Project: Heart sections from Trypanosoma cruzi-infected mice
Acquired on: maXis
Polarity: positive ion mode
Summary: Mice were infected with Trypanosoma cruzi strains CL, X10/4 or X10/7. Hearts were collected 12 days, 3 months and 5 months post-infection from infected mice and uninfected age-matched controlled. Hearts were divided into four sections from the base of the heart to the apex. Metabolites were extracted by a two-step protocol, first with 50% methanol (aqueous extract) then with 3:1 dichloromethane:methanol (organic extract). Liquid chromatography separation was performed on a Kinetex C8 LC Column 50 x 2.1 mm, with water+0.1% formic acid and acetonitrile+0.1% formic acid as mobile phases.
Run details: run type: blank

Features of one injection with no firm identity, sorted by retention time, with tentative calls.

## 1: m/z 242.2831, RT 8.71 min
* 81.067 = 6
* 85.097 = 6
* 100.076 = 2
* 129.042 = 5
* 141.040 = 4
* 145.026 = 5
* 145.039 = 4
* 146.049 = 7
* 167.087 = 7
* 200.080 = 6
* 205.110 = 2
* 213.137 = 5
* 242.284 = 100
Ion formula probably C16H36N+. This scan alone may not settle the call.

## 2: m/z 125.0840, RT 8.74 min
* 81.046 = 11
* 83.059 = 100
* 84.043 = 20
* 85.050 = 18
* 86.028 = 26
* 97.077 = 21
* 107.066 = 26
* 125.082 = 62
Small ions: 97.077 C5H9N2+, 81.046 C4H5N2+.

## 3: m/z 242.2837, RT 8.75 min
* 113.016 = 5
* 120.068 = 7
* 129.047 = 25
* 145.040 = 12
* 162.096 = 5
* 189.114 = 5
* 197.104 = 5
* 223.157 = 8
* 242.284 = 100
Ion formula probably C16H36N+.

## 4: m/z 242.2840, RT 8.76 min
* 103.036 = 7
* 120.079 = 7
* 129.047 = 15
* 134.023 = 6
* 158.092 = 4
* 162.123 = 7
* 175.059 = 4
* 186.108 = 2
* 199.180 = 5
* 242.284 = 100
Ion formula probably C16H36N+.

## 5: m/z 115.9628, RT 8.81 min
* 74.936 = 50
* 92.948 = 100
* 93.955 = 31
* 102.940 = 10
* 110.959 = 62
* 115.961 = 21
Likely inorganic or metal-containing ion.

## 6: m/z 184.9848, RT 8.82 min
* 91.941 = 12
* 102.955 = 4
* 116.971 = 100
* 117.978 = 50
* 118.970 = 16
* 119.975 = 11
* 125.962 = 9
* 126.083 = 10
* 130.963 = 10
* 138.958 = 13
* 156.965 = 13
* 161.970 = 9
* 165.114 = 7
Likely inorganic or metal-containing ion.

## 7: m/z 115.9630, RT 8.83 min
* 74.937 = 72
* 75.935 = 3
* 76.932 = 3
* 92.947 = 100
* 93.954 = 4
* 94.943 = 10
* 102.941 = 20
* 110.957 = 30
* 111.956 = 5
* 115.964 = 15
Likely inorganic or metal-containing ion.

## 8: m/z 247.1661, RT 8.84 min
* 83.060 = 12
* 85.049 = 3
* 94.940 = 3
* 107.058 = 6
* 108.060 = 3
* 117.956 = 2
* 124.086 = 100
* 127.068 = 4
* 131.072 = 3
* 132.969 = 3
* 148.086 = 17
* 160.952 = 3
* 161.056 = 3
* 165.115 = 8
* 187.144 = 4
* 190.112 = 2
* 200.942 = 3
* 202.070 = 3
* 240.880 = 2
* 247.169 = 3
Composition C12H19N6+; not identified further. This scan alone may not settle the call.
Fragment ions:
- 83.060 C4H7N2+
- 124.086 C6H10N3+
- 148.086 C8H10N3+ loss of C4H9N3
- 165.115 C8H13N4+ loss of C4H6N2
- 247.169 precursor
